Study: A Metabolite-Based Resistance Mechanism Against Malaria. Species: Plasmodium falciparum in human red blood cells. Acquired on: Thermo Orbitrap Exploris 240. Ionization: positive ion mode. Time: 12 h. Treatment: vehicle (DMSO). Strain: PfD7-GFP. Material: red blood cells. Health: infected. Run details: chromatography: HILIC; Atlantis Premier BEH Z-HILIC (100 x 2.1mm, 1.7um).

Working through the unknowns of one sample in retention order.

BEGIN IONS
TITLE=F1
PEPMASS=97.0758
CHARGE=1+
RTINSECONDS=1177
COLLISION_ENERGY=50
97.0759 100 C5H9N2+ precursor
42.0340 9 C2H4N+ loss of C3H5N
92.9798 8
END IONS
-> Ion C5H9N2+, likely [M+H]+ of C5H8N2; structure open. This scan alone may not settle the call. Confidence 0.73.
Chance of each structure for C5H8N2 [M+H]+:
- 1,2-Dimethylimidazole, Cc1nccn1C, p=0.14
- 1,4-diazabicyclo[4.1.0]hept-4-ene, C1=NCCN2CC12, p=0.03
- not listed, p=0.83

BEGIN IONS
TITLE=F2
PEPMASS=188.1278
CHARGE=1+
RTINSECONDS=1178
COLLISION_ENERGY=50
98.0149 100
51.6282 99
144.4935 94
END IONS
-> Ion formula probably C9H18NO3+. This scan alone may not settle the call. Some main peaks are unassigned, so the spectrum may be mixed.

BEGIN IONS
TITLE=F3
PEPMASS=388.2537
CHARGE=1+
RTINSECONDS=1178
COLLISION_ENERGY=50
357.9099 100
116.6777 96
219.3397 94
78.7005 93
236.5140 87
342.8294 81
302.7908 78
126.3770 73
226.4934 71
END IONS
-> Ion formula probably C16H38NO9+. This scan alone may not settle the call. Some main peaks are unassigned, so the spectrum may be mixed.

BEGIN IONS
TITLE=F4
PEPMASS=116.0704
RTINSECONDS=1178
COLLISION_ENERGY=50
70.0651 100 C4H8N+ loss of CH2O2
116.0711 35 C5H10NO2+ precursor
72.0807 25 C4H10N+ loss of CO2
98.0967 14
53.9405 10
END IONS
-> Ion C5H10NO2+, likely [M+H]+ of C5H9NO2; structure open. Likely class: Carboxylic acids and derivatives. Confidence 0.83.
Chance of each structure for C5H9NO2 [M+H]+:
- Proline, O=C(O)C1CCCN1, p=0.37
- Allylglycine, C=CCC(N)C(=O)O, p=0.03
- not listed, p=0.60

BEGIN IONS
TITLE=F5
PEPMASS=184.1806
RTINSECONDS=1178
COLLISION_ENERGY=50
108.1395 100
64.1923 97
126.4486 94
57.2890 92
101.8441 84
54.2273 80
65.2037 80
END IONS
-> Composition C10H22N3+; not identified further. This scan alone may not settle the call. Some main peaks are unassigned, so the spectrum may be mixed.

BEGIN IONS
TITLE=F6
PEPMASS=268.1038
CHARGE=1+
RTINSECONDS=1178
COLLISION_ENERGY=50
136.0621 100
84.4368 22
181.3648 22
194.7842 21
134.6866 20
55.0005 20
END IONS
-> Ion formula probably C10H14N5O4+. Some main peaks are unassigned, so the spectrum may be mixed.

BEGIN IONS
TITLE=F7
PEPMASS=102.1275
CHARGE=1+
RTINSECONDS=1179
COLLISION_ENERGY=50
102.1276 100 C6H16N+ precursor
74.0963 10 C4H12N+ loss of C2H4
58.0650 6 C3H8N+ loss of C3H8
46.0651 5 C2H8N+ loss of C4H8
END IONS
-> [M+H]+ of C6H15N, probably Triethylamine, CCN(CC)CC. Likely class: Organonitrogen compounds. Confidence 0.71.
Chance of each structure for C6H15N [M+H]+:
- Triethylamine, CCN(CC)CC, p=0.71
- not listed, p=0.29

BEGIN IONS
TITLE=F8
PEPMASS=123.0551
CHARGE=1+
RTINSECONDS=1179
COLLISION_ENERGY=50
123.0552 100 C6H7N2O+ precursor
80.0494 20 C5H6N+ loss of HNCO
76.0941 6
96.0447 4 C5H6NO+ loss of HCN
END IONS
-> Tentatively Nicotinamide, NC(=O)c1cccnc1 (C6H6N2O, [M+H]+). Confidence 0.51.
Chance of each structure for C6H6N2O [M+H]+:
- Nicotinamide, NC(=O)c1cccnc1, p=0.51
- Isonicotinamide, NC(=O)c1ccncc1, p=0.11
- not listed, p=0.38

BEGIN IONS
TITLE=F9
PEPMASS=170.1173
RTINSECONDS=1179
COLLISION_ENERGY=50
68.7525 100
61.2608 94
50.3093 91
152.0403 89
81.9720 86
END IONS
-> Composition C9H16NO2+; not identified further. This scan alone may not settle the call. Some main peaks are unassigned, so the spectrum may be mixed.

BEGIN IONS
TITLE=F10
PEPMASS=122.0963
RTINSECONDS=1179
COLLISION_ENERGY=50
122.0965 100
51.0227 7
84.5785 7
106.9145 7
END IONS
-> Ion formula probably C8H12N+. This ion alone may not settle the call.

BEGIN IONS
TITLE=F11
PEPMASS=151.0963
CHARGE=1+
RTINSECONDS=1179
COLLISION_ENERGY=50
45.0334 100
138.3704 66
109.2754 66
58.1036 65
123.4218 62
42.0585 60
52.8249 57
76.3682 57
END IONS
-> Composition C6H15O4+; not identified further. This scan alone may not settle the call. Some main peaks are unassigned, so the spectrum may be mixed.

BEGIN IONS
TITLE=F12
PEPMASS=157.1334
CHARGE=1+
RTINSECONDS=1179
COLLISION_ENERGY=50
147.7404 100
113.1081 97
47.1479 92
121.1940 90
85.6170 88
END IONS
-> Composition C8H17N2O+; not identified further. This scan alone may not settle the call. Some main peaks are unassigned, so the spectrum may be mixed.

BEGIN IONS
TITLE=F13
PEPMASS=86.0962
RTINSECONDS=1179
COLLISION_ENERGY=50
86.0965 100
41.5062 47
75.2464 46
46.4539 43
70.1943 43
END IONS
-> Composition C5H12N+; not identified further. This scan alone may not settle the call. Some main peaks are unassigned, so the spectrum may be mixed.

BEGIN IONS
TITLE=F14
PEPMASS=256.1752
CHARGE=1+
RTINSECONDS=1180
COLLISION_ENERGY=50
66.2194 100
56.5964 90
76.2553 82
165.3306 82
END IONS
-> Composition C10H26NO6+; not identified further. This ion alone may not settle the call. Some main peaks are unassigned, so the spectrum may be mixed.

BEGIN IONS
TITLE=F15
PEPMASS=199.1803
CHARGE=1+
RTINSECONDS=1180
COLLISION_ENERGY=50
74.0966 100 C4H12N+
51.4076 25
53.2231 25
100.0750 24 C5H10NO+ loss of C6H13N
77.3728 21
END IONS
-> Ion C11H23N2O+, likely [M+H]+ of C11H22N2O; structure open. Likely class: Organic carbonic acids and derivatives. Confidence 0.89.
Chance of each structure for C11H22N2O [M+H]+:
- 3-cyclohexyl-1,1-diethylurea, CCN(CC)C(=O)NC1CCCCC1, p=0.22
- not listed, p=0.78

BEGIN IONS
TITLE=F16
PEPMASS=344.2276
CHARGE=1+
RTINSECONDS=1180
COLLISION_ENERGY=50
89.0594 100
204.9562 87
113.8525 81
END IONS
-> [M+NH4]+ of C14H30O8, probably heptaethylene glycol, OCCOCCOCCOCCOCCOCCOCCO. Some main peaks are unassigned, so the spectrum may be mixed.

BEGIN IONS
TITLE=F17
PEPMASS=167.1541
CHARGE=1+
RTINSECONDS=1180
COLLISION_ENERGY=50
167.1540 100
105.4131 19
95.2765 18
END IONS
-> Ion formula probably C10H19N2+. This scan alone may not settle the call.

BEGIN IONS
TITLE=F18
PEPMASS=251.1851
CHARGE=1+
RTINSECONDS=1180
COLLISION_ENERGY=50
59.0492 100 C3H7O+
208.7224 45
73.9316 39
END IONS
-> Composition C12H27O5+; not identified further. This scan alone may not settle the call. Confidence 0.95.
Chance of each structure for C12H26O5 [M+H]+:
- Tetrapropylene glycol, CC(O)COC(C)COC(C)COC(C)CO, p=0.30
- not listed, p=0.70

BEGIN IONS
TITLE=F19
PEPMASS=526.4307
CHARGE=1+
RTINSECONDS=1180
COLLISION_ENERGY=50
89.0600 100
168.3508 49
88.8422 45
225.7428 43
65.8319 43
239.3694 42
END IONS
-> Ion formula probably C27H60NO8+. This scan alone may not settle the call. Some main peaks are unassigned, so the spectrum may be mixed.

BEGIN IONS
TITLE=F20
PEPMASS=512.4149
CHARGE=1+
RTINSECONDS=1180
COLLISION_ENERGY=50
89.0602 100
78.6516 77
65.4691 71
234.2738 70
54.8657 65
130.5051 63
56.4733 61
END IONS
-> Composition C26H58NO8+; not identified further. This scan alone may not settle the call. Some main peaks are unassigned, so the spectrum may be mixed.

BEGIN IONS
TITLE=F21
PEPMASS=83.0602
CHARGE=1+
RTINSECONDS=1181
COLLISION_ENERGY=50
42.0338 100 C2H4N+ loss of C2H3N
83.0602 15 C4H7N2+ precursor
61.9743 3
40.6849 2
43.8368 2
END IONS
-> Composition C4H7N2+; not identified further. This scan alone may not settle the call. Confidence 0.97.

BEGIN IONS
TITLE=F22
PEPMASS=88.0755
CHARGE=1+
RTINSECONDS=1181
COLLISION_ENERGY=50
88.0757 100 C4H10NO+ precursor
70.0651 61 C4H8N+ loss of H2O
43.0178 24 C2H3O+ loss of C2H7N
64.0400 11
END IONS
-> Ion C4H10NO+, likely [M+H]+ of C4H9NO; structure open. Confidence 0.82.
Chance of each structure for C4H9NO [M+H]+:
- 3-aminobut-3-en-2-ol, C=C(N)C(C)O, p=0.10
- 2-(1-Aziridinyl)ethanol, OCCN1CC1, p=0.05
- (1-methylaziridin-2-yl)methanol, CN1CC1CO, p=0.03
- not listed, p=0.82

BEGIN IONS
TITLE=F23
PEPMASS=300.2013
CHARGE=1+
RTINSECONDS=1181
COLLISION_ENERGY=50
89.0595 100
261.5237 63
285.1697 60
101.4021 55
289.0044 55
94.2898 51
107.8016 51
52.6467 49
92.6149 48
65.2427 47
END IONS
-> Composition C12H30NO7+; not identified further. This ion alone may not settle the call. Some main peaks are unassigned, so the spectrum may be mixed.

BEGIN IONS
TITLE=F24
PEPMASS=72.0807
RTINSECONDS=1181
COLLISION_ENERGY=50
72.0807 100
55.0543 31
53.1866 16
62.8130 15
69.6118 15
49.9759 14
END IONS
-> Composition C4H10N+; not identified further. This scan alone may not settle the call.

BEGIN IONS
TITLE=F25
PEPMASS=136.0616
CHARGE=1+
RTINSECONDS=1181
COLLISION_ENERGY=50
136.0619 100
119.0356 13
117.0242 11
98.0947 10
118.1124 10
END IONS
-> Composition C5H6N5+; not identified further.

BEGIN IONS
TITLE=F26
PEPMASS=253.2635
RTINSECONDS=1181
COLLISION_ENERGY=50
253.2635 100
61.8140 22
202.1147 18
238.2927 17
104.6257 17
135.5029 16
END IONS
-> Ion formula probably C16H33N2+. This scan alone may not settle the call.

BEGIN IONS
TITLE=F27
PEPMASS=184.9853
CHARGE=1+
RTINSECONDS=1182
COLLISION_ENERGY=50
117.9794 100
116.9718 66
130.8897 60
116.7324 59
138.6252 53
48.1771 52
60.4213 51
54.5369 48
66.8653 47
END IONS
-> Likely inorganic or metal-containing ion. This scan alone may not settle the call. Confidence 0.78.

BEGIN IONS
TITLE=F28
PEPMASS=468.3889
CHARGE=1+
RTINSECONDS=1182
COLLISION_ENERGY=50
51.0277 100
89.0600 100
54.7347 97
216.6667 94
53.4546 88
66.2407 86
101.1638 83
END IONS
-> Ion formula probably C24H54NO7+. This scan alone may not settle the call. Some main peaks are unassigned, so the spectrum may be mixed.

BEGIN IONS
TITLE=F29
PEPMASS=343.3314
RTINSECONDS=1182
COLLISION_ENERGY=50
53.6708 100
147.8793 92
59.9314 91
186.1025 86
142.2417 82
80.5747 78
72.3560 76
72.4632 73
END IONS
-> Ion formula probably C20H43N2O2+. Some main peaks are unassigned, so the spectrum may be mixed.

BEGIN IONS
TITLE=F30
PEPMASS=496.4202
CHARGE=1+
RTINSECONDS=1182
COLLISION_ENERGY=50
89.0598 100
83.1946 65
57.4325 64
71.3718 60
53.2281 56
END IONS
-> Ion formula probably C26H58NO7+. This scan alone may not settle the call. Some main peaks are unassigned, so the spectrum may be mixed.

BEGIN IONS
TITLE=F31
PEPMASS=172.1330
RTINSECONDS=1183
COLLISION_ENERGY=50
67.0543 100 C5H7+
109.1010 63 C8H13+ loss of CH5NO2
110.5576 29
98.6635 26
END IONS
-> Composition C9H18NO2+; not identified further. Confidence 1.00.

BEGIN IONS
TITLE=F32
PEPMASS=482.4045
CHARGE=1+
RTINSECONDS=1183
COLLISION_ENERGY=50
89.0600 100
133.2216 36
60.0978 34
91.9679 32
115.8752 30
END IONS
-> Composition C25H56NO7+; not identified further. This scan alone may not settle the call. Some main peaks are unassigned, so the spectrum may be mixed.

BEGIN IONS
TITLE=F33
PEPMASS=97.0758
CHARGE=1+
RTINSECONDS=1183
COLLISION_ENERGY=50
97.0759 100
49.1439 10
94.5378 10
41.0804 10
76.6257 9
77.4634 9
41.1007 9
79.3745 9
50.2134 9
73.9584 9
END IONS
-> Composition C5H9N2+; not identified further. This scan alone may not settle the call.

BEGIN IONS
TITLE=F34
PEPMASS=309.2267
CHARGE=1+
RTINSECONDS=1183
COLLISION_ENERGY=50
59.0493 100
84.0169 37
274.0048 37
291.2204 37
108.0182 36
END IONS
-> Ion formula probably C15H33O6+.
